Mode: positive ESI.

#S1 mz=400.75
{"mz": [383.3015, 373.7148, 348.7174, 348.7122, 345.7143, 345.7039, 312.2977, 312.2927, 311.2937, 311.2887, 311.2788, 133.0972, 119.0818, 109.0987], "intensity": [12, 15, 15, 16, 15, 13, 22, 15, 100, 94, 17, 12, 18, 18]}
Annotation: Low-mass fragments fit 119.0818 C4H11N2O2+. No confident formula. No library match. Retention 1766 s.

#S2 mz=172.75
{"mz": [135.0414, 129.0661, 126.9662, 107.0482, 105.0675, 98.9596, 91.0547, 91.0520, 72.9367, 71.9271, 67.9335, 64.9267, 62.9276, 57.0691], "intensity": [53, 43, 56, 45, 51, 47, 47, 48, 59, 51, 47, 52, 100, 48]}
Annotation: No confident formula. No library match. Retention 1764 s.

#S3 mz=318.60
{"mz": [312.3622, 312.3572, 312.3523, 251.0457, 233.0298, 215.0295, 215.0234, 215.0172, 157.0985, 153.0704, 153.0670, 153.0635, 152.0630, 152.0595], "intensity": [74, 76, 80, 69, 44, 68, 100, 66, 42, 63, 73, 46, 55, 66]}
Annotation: No confident formula. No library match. Retention 1766 s.

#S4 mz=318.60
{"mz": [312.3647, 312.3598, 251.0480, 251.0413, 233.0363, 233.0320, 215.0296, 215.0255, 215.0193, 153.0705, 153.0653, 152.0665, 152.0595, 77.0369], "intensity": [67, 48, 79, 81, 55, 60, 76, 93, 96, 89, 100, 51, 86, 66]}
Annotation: No confident formula. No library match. Retention 1764 s.

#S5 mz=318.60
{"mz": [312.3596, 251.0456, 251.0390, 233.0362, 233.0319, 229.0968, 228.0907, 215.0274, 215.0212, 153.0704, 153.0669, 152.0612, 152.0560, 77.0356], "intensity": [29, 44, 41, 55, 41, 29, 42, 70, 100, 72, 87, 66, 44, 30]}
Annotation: No confident formula. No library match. Retention 1763 s.

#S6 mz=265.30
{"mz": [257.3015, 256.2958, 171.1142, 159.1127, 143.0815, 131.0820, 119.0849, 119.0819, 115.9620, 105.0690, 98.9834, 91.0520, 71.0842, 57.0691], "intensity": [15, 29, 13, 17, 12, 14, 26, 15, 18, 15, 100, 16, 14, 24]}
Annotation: No confident formula. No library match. Retention 1764 s.

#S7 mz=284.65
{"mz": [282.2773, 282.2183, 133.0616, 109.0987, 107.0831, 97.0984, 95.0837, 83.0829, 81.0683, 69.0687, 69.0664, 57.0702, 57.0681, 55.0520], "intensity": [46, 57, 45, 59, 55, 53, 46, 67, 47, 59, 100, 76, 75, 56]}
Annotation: Low-mass fragments fit 57.0702 C4H9+. No confident formula. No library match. Retention 1766 s.

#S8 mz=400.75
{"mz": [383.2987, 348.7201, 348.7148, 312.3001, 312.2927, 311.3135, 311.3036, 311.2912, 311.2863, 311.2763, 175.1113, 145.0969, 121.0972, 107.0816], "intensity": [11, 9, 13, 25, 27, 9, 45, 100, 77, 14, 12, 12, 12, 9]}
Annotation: Low-mass fragments fit 121.0972 C4H13N2O2+, 107.0816 C3H11N2O2+. No confident formula. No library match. Retention 1767 s.

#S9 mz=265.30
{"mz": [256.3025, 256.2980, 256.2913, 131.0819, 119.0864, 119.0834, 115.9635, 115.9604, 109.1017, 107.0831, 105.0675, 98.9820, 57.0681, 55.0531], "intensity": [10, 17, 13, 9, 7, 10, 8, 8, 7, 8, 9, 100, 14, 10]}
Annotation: No confident formula. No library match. Retention 1766 s.

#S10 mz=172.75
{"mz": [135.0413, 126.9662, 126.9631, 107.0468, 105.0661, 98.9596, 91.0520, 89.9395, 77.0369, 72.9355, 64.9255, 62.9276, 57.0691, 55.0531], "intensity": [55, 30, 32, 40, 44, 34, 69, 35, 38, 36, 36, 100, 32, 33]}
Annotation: No confident formula. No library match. Retention 1766 s.

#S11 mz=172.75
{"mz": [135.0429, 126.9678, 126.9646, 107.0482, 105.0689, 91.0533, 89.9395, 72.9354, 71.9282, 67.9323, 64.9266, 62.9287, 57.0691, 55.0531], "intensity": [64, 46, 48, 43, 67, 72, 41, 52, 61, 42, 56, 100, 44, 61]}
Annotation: No confident formula. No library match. Retention 1762 s.

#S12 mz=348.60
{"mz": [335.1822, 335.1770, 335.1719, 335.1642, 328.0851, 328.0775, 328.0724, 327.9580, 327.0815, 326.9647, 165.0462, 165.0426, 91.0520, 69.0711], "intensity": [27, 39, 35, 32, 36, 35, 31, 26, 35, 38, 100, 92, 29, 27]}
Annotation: No confident formula. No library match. Retention 1765 s.

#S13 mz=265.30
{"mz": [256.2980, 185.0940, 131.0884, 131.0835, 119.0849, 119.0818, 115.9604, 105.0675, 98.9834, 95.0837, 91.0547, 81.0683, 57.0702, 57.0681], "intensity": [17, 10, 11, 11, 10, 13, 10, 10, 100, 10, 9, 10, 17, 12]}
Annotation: Low-mass fragments fit 57.0702 C4H9+. No confident formula. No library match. Retention 1765 s.

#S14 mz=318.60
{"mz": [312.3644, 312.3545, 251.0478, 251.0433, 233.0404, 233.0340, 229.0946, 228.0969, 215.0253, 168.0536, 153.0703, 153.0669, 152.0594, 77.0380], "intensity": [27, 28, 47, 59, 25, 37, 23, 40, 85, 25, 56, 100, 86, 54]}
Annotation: No confident formula. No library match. Retention 1762 s.

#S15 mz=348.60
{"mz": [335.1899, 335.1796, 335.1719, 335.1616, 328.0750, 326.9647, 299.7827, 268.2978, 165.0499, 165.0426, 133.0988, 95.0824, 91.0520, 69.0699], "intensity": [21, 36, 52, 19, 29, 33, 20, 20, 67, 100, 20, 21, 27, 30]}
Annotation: Low-mass fragments fit 69.0699 C5H9+. No confident formula. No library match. Retention 1767 s.

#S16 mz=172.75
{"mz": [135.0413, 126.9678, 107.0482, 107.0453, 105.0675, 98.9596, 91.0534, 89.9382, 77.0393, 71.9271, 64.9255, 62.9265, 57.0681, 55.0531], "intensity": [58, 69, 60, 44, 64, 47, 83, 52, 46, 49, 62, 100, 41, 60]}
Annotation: No confident formula. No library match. Retention 1766 s.

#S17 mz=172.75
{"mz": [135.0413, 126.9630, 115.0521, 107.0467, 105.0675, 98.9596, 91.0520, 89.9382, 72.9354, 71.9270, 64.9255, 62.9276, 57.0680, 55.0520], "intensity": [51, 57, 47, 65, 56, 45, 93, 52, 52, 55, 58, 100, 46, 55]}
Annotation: No confident formula. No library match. Retention 1763 s.

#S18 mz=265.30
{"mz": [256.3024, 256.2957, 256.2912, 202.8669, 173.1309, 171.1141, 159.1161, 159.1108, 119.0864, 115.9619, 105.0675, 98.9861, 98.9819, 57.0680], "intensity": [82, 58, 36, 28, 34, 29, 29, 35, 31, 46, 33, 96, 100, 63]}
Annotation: No confident formula. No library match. Retention 1763 s.

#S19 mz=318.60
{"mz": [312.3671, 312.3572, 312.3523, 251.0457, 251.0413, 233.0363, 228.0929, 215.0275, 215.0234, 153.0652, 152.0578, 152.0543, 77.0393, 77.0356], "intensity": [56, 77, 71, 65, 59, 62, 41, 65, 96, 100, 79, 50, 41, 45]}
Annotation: No confident formula. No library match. Retention 1765 s.

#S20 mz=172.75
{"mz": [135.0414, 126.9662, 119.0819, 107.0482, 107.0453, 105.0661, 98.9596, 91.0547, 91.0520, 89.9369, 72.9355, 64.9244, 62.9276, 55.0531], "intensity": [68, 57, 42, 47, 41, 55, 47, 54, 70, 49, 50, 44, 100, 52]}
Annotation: No confident formula. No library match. Retention 1764 s.

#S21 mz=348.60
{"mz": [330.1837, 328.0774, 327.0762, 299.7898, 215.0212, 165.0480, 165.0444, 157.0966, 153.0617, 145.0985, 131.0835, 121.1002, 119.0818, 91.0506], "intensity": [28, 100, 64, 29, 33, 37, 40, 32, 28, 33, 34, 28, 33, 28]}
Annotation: Low-mass fragments fit 119.0818 C4H11N2O2+. No confident formula. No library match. Retention 1762 s.

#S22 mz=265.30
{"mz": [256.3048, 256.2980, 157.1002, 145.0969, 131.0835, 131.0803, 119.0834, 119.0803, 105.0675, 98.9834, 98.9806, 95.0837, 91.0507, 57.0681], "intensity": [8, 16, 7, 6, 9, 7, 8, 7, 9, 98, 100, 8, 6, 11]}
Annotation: No confident formula. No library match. Retention 1766 s.

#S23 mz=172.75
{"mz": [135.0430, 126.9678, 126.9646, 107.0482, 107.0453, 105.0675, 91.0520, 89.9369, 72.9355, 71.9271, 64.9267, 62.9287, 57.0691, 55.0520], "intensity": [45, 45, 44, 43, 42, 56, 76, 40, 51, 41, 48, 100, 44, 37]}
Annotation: No confident formula. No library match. Retention 1765 s.

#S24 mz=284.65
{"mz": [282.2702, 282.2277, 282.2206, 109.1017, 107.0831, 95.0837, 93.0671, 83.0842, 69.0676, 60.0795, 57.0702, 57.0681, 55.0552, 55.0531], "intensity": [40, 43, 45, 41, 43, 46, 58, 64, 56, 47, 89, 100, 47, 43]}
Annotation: Low-mass fragments fit 57.0702 C4H9+. No confident formula. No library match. Retention 1766 s.

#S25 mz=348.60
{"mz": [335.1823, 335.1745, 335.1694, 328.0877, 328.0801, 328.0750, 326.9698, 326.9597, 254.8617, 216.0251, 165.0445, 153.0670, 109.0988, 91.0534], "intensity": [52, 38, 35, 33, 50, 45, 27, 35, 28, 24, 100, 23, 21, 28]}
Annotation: No confident formula. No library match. Retention 1765 s.

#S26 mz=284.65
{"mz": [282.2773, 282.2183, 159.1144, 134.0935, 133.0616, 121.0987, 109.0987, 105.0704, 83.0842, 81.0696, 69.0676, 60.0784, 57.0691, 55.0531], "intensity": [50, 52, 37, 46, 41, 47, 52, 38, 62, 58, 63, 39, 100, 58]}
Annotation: Low-mass fragments fit 81.0696 C6H9+. No confident formula. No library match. Retention 1765 s.

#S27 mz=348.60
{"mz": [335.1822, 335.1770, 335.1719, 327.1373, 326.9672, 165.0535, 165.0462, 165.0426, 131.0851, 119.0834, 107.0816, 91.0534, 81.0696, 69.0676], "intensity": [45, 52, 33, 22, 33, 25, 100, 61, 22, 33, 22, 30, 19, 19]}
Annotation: Low-mass fragments fit 107.0816 C3H11N2O2+, 81.0696 C6H9+. No confident formula. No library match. Retention 1766 s.

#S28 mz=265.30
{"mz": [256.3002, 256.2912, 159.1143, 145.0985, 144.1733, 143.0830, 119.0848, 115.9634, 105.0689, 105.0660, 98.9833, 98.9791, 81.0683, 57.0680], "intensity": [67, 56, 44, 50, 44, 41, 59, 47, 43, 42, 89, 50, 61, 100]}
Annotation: No confident formula. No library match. Retention 1762 s.

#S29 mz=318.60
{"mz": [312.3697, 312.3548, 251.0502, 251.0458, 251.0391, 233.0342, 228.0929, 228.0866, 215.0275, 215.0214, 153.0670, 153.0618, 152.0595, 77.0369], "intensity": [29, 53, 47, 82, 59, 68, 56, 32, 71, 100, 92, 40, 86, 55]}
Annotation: No confident formula. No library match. Retention 1764 s.

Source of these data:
Organism listed for the study: Water
Preparation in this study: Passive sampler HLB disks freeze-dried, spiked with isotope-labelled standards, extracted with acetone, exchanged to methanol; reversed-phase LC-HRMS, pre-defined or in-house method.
Method: in-house method, reversed-phase LC-HRMS
Material: drinking water passive sampler extract
Tags: Network
Repository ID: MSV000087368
